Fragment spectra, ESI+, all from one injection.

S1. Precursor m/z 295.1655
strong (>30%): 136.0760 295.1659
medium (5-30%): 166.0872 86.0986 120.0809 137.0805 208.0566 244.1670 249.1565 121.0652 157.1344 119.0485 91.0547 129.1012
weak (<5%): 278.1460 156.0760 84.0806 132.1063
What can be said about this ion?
C15H23N2O4+; most likely C15H22N2O4 as [M+H]+. No structure assigned. A better scan would help confirm this. Estimated probability 0.89. It comes off at 127 s.

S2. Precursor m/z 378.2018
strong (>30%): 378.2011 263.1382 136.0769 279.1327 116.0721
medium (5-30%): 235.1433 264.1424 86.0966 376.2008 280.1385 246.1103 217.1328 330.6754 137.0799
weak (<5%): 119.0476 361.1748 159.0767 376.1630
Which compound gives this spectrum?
Fragments with one fitting formula: 136.0769 C8H10NO+, 86.0966 C5H12N+. Often a marker: 136.0769 (tyrosine immonium); isomers are possible. Formula: undetermined. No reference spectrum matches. It comes off at 128 s.

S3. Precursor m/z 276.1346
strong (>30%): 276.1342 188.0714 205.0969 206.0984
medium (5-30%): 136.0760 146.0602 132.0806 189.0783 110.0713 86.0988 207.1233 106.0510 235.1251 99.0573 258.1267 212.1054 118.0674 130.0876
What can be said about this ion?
Fragment formulas: 188.0714 C11H10NO2+, 146.0602 C9H8NO+, 136.0760 C8H10NO+, 132.0806 C9H10N+. [M+H]+ of C14H17N3O3; a weak lead is Alanyl-tryptophan, CC(N)C(=O)NC(Cc1c[nH]c2ccccc12)C(=O)O or something close to it. Class: Carboxylic acids and derivatives. Estimated probability 0.69. It comes off at 129 s.
Possible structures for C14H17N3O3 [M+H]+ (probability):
- Alanyl-tryptophan, CC(N)C(=O)NC(Cc1c[nH]c2ccccc12)C(=O)O, p=69%
- none of these, p=31%

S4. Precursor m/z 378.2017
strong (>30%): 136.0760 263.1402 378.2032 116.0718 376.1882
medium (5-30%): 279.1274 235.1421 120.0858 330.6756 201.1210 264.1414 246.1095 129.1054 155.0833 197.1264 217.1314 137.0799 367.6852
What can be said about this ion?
Main product ions: 263.1402 C14H19N2O3+, 246.1095 C9H16N3O5+, 136.0760 C8H10NO+, 116.0718 C5H10NO2+. C19H28N3O5+; most likely C19H27N3O5 as [M+H]+. No structure assigned. Class: Carboxylic acids and derivatives. Estimated probability 0.82. It comes off at 125 s.
Possible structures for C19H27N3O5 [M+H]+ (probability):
- Val-Tyr-Pro, CC(C)C(N)C(=O)NC(Cc1ccc(O)cc1)C(=O)N1CCCC1C(=O)O, p=26%
- Tyr-Val-Pro, CC(C)C(NC(=O)C(N)Cc1ccc(O)cc1)C(=O)N1CCCC1C(=O)O, p=22%
- none of these, p=52%

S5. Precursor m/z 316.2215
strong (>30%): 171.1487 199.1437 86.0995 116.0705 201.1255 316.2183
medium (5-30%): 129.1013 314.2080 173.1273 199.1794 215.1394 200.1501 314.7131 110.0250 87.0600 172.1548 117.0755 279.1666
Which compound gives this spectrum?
Ion formula probably C15H30N3O4+. A better scan would help confirm this. It comes off at 136 s.

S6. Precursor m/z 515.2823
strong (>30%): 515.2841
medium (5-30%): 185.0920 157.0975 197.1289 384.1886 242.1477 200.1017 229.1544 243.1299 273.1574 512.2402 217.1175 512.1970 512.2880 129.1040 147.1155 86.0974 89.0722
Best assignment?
Fragments with one fitting formula: 157.0975 C7H13N2O2+, 86.0974 C5H12N+. Often a marker: 86.0974 (leucine or isoleucine immonium); isomers are possible. Formula: undetermined. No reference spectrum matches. It comes off at 136 s.

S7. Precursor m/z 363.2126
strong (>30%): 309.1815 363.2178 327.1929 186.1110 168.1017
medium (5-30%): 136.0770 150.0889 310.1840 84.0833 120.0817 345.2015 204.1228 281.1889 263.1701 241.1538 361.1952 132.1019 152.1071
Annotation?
Mass differences fit 2 H2O to 327.1929, 3 H2O to 309.1815. Fragments with one fitting formula: 120.0817 C8H10N+. Often a marker: 120.0817 (phenylalanine immonium); isomers are possible. Formula: undetermined. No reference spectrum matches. It comes off at 131 s.

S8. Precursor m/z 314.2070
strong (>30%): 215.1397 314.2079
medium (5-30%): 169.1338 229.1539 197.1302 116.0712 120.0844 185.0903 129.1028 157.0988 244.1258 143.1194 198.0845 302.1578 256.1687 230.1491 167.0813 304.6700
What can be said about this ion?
C15H28N3O4+; most likely C15H27N3O4 as [M+H]+. No structure assigned. A better scan would help confirm this. Estimated probability 0.91. It comes off at 126 s.

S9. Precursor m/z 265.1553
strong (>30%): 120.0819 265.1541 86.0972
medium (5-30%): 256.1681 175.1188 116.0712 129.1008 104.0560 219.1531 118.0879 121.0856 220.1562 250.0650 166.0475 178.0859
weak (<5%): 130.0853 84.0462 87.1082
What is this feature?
Fragments with one fitting formula: 120.0819 C8H10N+, 116.0712 C5H10NO2+, 86.0972 C5H12N+. Often a marker: 120.0819 (phenylalanine immonium), 86.0972 (leucine or isoleucine immonium); isomers are possible. Formula candidates: C14H21N2O3+ (score 0.31, explains 34%). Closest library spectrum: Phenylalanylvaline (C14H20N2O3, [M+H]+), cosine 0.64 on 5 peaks; too weak to name it. It comes off at 128 s.

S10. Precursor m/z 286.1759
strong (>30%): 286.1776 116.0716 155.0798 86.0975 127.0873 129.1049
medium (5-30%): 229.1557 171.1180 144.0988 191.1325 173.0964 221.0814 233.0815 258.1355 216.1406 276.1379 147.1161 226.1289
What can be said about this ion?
Main product ions: 229.1557 C11H21N2O3+, 173.0964 C12H13O+, 127.0873 C6H11N2O+, 116.0716 C5H10NO2+, 86.0975 C5H12N+. C13H24N3O4+; most likely C13H23N3O4 as [M+H]+. No structure assigned. It comes off at 127 s.

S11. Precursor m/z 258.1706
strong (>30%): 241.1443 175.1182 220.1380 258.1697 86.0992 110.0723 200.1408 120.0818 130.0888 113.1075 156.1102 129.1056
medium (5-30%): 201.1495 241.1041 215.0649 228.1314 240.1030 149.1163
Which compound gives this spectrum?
Mass differences fit NH3 to 241.1443. Fragments with one fitting formula: 113.1075 C6H13N2+. Formula: undetermined. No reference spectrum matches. It comes off at 132 s.

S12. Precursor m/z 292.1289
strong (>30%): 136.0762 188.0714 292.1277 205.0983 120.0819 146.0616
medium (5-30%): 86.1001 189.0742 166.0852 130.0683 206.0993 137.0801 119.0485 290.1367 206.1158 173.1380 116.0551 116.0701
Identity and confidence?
Peaks explained: 188.0714 C11H10NO2+, 136.0762 C8H10NO+. C14H18N3O4+; most likely C14H17N3O4 as [M+H]+. No structure assigned. Class: Carboxylic acids and derivatives. Estimated probability 0.72. It comes off at 129 s.

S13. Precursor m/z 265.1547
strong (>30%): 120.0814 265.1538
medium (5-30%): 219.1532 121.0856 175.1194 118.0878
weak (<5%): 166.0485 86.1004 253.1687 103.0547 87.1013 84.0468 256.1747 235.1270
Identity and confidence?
Fragments with one fitting formula: 120.0814 C8H10N+. Often a marker: 120.0814 (phenylalanine immonium); isomers are possible. Formula candidates: C14H21N2O3+ (score 0.36, explains 30%). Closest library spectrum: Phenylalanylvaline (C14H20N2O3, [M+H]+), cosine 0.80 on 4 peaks; too weak to name it. It comes off at 130 s.

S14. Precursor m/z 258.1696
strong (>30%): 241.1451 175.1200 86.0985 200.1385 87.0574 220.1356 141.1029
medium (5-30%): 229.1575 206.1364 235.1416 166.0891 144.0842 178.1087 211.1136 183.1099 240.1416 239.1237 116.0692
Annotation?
Mass differences fit NH3 to 241.1451. Formula: undetermined. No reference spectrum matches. It comes off at 134 s.

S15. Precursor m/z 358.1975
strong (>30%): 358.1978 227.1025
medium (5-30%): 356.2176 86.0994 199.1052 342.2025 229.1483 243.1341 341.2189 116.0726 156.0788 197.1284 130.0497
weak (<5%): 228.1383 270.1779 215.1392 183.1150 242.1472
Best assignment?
Main product ions: 243.1341 C11H19N2O4+, 228.1383 C15H18NO+, 227.1025 C10H15N2O4+, 215.1392 C10H19N2O3+, 197.1284 C10H17N2O2+, 130.0497 C5H8NO3+. Ion formula probably C16H28N3O6+. It comes off at 135 s.

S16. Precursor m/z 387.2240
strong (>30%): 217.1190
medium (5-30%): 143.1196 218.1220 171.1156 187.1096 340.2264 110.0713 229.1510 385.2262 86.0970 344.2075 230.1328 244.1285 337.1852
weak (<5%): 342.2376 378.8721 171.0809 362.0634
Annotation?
Main product ions: 217.1190 C9H17N2O4+, 110.0713 C5H8N3+. Ion formula probably C17H31N4O6+. Estimated probability 0.83. It comes off at 131 s.

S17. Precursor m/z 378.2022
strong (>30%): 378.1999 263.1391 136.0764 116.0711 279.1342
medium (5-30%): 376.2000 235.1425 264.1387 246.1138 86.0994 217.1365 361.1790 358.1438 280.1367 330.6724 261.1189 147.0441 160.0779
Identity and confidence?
Fragments with one fitting formula: 136.0764 C8H10NO+, 116.0711 C5H10NO2+. Often a marker: 136.0764 (tyrosine immonium); isomers are possible. Formula candidates: C19H28N3O5+ (score 0.73, explains 61%). Top candidate: [M+H]+ of C19H27N3O5. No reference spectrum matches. It comes off at 127 s.

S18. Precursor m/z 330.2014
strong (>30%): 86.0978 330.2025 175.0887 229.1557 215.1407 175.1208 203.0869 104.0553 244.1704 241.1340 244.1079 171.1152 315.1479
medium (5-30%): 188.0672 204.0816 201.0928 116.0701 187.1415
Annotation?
The ion is C15H28N3O5+. A better scan would help confirm this. It comes off at 132 s.

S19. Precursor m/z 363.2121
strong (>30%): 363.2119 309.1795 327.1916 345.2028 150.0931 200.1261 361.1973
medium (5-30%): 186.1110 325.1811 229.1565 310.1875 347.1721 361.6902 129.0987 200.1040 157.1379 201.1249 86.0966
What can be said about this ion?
Mass differences fit H2O to 345.2028, 2 H2O to 327.1916. Ion formula probably C16H31N2O7+. A better scan would help confirm this. It comes off at 129 s.

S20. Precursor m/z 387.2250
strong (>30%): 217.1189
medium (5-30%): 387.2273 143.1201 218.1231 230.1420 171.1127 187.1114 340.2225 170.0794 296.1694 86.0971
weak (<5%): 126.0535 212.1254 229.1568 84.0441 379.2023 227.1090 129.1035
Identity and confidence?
Ion formula probably C17H31N4O6+. A better scan would help confirm this. Estimated probability 0.81. It comes off at 132 s.

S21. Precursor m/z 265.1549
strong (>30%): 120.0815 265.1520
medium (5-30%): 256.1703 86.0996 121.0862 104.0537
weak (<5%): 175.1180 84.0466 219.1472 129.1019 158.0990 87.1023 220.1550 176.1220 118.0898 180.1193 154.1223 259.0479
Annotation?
Fragments with one fitting formula: 120.0815 C8H10N+. Often a marker: 120.0815 (phenylalanine immonium); isomers are possible. Formula candidates: C14H21N2O3+ (score 0.56, explains 30%). Top candidate: [M+H]+ of C14H20N2O3. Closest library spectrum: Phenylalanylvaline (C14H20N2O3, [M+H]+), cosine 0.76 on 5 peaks; too weak to name it. It comes off at 129 s.

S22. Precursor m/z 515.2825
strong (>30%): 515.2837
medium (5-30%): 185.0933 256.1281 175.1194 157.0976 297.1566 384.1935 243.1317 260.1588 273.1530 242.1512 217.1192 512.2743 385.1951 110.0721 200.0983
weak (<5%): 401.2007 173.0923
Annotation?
Fragments with one fitting formula: 173.0923 C7H13N2O3+, 157.0976 C7H13N2O2+. Formula: undetermined. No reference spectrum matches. It comes off at 133 s.

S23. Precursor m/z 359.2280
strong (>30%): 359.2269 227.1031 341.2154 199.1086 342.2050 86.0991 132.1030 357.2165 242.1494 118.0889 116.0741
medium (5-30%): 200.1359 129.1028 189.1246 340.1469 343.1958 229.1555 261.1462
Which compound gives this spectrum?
Main product ions: 227.1031 C10H15N2O4+, 199.1086 C9H15N2O3+. Ion formula probably C16H31N4O5+. It comes off at 134 s.

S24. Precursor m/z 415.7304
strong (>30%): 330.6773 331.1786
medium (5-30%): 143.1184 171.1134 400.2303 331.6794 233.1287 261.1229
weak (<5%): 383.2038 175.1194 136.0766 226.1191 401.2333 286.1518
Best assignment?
Fragments with one fitting formula: 171.1134 C8H15N2O2+, 143.1184 C7H15N2O+. Formula: undetermined. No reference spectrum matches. It comes off at 135 s.

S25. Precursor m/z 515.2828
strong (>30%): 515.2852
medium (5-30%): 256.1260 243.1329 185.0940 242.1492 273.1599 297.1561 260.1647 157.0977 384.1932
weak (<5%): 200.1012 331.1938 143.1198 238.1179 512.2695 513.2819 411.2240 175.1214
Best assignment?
Fragments with one fitting formula: 157.0977 C7H13N2O2+. Formula: undetermined. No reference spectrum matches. It comes off at 135 s.

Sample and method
Source: Mus musculus
Instrument: maXis
Study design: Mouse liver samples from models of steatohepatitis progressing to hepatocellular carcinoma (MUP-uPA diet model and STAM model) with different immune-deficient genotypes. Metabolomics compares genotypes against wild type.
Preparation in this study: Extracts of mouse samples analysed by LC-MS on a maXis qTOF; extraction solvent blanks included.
Sample metadata: genotype: wild type; model: STAM
Project: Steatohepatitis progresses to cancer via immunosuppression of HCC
Keywords: HCC, NAFLD, NASH
Repository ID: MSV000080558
